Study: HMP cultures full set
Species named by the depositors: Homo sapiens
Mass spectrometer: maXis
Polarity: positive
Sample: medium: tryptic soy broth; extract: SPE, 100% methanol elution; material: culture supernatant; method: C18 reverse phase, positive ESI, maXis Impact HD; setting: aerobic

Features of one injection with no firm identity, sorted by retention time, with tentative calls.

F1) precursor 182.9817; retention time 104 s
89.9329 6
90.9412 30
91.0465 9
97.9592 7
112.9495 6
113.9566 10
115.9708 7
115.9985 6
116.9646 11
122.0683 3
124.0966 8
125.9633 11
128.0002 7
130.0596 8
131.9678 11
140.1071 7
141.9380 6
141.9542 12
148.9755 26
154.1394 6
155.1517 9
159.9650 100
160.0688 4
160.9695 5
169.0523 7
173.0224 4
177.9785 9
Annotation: Reads as inorganic or metal-containing ion. This scan alone may not settle the call.

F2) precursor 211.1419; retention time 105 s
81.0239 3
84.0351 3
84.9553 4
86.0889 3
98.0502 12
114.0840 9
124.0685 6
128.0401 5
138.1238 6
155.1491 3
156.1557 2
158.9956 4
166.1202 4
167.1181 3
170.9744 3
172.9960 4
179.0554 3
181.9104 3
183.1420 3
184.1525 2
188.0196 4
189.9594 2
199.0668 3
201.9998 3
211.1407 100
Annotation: Losses from the precursor: CH3NO to 166.1202. Low-mass fragments fit 167.1181 C9H15N2O+. No confident formula. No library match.

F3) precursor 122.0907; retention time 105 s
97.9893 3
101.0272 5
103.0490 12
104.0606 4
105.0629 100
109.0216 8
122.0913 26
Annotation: Losses from the precursor: NH3 to 105.0629. No confident formula. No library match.

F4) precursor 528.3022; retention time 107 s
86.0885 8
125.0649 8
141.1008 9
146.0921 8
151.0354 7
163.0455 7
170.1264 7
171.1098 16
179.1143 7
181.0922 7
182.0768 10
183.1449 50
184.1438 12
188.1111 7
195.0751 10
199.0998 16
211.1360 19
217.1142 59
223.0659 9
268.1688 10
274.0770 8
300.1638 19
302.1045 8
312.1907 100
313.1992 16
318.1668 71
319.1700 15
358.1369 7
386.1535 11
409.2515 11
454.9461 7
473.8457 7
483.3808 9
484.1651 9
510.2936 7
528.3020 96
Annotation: Best ion formula, uncertain: C24H42N5O8+. This scan alone may not settle the call.
Structure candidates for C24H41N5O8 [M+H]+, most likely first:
- CC(C)CC(NC(=O)C1CCCN1C(=O)C(N)C(C)O)C(=O)NC(C(=O)N1CCCC1C(=O)O)C(C)O (in silico), p=0.06
- CC(C)CC(NC(=O)C(NC(=O)C1CCCN1)C(C)O)C(=O)NC(C(=O)N1CCCC1C(=O)O)C(C)O (in silico), p=0.04
- none of these, p=0.90
Peak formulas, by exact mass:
- 141.1008 = C7H13N2O+
- 146.0921 = C5H12N3O2+
- 151.0354 = C3H7N2O5+
- 179.1143 = C5H15N4O3+
- 181.0922 = C4H13N4O4+
- 182.0768 = C4H12N3O5+
- 184.1438 = C9H18N3O+
- 195.0751 = C9H11N2O3+
- 199.0998 = C13H13NO+•
- 211.1360 = C15H17N+•
- 223.0659 = C5H11N4O6+
- 268.1688 = C18H22NO+
- 274.0770 = C8H12N5O6+
- 312.1907 = C15H26N3O4+
- 313.1992 = C17H29O5+
- 358.1369 = C13H20N5O7+
- 386.1535 = C16H24N3O8+
- 409.2515 = C18H37N2O8+
- 510.2936 = C24H40N5O7+ loss of H2O
- 528.3020 = C24H42N5O8+ precursor

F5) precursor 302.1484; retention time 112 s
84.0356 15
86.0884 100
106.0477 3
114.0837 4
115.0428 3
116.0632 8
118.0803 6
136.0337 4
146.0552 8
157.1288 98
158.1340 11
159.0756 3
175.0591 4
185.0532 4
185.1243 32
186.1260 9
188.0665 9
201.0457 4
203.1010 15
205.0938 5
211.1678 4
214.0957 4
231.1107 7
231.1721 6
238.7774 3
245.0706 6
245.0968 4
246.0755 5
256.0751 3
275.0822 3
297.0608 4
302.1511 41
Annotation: Best ion formula, uncertain: C16H20N3O3+. This scan alone may not settle the call. Some main peaks are unassigned, so the spectrum may be mixed.

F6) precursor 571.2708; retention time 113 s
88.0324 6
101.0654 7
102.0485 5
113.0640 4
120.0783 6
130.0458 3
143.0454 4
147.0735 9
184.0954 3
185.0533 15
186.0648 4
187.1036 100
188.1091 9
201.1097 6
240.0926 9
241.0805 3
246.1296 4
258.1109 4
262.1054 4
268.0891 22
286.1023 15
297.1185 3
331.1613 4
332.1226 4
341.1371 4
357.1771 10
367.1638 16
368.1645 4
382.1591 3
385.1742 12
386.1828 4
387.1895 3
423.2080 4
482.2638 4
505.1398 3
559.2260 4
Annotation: Ion C24H39N6O10+, likely [M+H]+ of C24H38N6O10; structure open.

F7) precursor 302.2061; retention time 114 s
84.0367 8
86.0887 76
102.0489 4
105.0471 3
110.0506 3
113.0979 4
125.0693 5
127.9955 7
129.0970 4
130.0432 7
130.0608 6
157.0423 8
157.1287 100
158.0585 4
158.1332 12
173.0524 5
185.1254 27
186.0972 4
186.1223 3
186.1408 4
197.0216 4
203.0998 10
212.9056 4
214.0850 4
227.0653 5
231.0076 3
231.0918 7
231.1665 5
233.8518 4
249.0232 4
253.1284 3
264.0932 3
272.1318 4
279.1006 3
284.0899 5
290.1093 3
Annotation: Ion C14H28N3O4+, likely [M+H]+ of C14H27N3O4; structure open. Some main peaks are unassigned, so the spectrum may be mixed.

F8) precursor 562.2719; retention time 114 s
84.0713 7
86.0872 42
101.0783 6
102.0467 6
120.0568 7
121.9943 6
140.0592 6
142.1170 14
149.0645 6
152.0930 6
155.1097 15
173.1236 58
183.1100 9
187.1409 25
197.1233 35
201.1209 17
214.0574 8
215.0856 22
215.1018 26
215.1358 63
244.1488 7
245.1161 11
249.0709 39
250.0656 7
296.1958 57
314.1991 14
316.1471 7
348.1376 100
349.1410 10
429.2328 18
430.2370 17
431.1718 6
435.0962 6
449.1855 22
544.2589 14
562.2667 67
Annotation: Ion C23H40N5O11+, likely [M+H]+ of C23H39N5O11; structure open. Likely class: Carboxylic acids and derivatives. This scan alone may not settle the call.
Peak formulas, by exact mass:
- 152.0930 = C6H10N5+
- 197.1233 = C5H17N4O4+
- 214.0574 = C6H8N5O4+
- 215.1018 = C9H15N2O4+
- 245.1161 = C15H17O3+
- 296.1958 = C15H26N3O3+
- 314.1991 = C19H26N2O2+•
- 430.2370 = C16H36N3O10+
- 449.1855 = C17H29N4O10+
- 544.2589 = C23H38N5O10+ loss of H2O
- 562.2667 = C23H40N5O11+ precursor

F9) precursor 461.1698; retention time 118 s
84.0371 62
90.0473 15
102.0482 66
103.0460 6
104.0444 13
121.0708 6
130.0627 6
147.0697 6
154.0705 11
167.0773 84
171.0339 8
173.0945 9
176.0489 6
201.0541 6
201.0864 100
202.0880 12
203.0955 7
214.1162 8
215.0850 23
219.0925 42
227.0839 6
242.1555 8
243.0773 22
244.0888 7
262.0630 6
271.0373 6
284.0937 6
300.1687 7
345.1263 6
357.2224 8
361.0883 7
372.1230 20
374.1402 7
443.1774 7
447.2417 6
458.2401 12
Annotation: Ion C18H29N4O8S+, likely [M+H]+ of C18H28N4O8S; structure open.
Structure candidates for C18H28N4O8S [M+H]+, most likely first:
- CSCCC(NC(=O)C1CCC(=O)N1)C(=O)NC(CCC(=O)O)C(=O)NC(C)C(=O)O (in silico), p=0.21
- none of these, p=0.79
Peak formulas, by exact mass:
- 90.0473 = C7H6+•
- 147.0697 = C4H11N4S+
- 154.0705 = C4H12NO5+
- 171.0339 = C5H7N4OS+
- 201.0864 = C8H13N2O4+
- 203.0955 = C7H15N4OS+
- 219.0925 = C15H11N2+
- 242.1555 = C13H24NOS+
- 244.0888 = C13H14N3S+
- 271.0373 = C10H11N2O5S+
- 284.0937 = C13H18NO4S+
- 300.1687 = C17H22N3O2+
- 345.1263 = C14H21N2O8+
- 372.1230 = C15H22N3O6S+ loss of C3H7NO2

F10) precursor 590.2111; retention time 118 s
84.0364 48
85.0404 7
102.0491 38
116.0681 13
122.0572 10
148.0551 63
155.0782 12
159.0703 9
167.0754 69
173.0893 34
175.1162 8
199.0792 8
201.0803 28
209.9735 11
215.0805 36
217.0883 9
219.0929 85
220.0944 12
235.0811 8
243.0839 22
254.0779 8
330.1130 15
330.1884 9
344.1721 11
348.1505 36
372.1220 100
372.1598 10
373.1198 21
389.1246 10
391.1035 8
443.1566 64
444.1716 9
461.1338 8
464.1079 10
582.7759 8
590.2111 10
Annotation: Ion C23H36N5O11S+, likely [M+H]+ of C23H35N5O11S; structure open.
Structure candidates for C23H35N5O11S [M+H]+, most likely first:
- CSCCC(NC(=O)C1CCC(=O)N1)C(=O)NC(CCC(=O)O)C(=O)NC(C)C(=O)NC(CCC(=O)O)C(=O)O (in silico), p=0.21
- none of these, p=0.79
Peak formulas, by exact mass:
- 159.0703 = C5H11N4S+
- 167.0754 = C9H13NS+•
- 201.0803 = C7H13N4OS+
- 217.0883 = C10H17O3S+
- 219.0929 = C12H15N2S+
- 373.1198 = C10H21N4O11+
- 590.2111 = C23H36N5O11S+ precursor

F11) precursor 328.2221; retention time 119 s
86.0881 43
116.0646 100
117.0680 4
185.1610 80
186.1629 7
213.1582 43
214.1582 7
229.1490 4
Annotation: The ion is C16H30N3O4+. This scan alone may not settle the call. Some main peaks are unassigned, so the spectrum may be mixed.

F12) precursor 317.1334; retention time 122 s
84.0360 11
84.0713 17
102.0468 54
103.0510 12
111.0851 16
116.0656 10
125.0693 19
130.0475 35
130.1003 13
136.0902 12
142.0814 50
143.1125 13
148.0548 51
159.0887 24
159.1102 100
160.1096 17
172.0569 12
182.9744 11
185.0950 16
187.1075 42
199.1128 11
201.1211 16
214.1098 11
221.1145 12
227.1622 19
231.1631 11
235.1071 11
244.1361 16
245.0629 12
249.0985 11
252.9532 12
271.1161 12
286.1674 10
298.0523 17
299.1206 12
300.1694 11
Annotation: Best ion formula, uncertain: C13H21N2O7+. The call may need more than this one scan. Some main peaks are unassigned, so the spectrum may be mixed.

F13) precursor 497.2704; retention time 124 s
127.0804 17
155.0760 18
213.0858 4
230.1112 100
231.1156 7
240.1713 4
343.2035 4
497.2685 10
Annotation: Tentatively CCC(C)C(NC(=O)C1CCCN1C(=O)CN)C(=O)N1CCCC1C(=O)NC(CC(N)=O)C(=O)O or a related isomer (C22H36N6O7, [M+H]+). Likely class: Polypeptides.
Structure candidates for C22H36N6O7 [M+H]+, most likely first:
- CCC(C)C(NC(=O)C1CCCN1C(=O)CN)C(=O)N1CCCC1C(=O)NC(CC(N)=O)C(=O)O, p=0.30
- CC(C)CC(NC(=O)C1CCCN1C(=O)CN)C(=O)N1CCCC1C(=O)NC(CC(N)=O)C(=O)O (in silico), p=0.10
- none of these, p=0.60
Peak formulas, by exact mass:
- 213.0858 = C9H13N2O4+
- 497.2685 = C22H37N6O7+ precursor

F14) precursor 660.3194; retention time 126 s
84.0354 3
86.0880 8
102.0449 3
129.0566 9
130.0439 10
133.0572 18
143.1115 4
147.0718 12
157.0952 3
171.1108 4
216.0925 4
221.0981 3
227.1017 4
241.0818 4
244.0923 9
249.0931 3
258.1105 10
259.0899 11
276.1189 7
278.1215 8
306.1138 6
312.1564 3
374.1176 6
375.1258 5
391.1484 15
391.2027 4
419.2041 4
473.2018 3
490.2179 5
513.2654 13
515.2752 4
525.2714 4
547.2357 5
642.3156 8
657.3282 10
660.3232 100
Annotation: Ion C27H46N7O12+, likely [M+H]+ of C27H45N7O12; structure open. This scan alone may not settle the call.
Peak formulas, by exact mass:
- 102.0449 = C8H6+•
- 129.0566 = C9H7N+•
- 249.0931 = C6H13N6O5+
- 374.1176 = C14H20N3O9+
- 391.1484 = C19H23N2O7+
- 473.2018 = C22H33O11+
- 490.2179 = C24H32N3O8+
- 525.2714 = C21H41N4O11+

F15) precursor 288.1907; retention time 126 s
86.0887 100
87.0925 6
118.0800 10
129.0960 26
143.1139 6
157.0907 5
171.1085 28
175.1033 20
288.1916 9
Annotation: Best ion formula, uncertain: C13H26N3O4+. This scan alone may not settle the call. Some main peaks are unassigned, so the spectrum may be mixed.

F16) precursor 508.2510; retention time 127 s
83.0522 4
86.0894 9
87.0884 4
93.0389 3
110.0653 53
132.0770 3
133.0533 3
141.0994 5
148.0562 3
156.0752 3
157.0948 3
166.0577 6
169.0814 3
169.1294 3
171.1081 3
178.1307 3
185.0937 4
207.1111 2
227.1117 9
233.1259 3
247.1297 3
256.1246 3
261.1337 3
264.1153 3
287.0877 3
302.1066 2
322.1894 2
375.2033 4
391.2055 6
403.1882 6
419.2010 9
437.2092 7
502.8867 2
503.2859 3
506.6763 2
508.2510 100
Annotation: Best ion formula, uncertain: C22H34N7O7+. This scan alone may not settle the call.
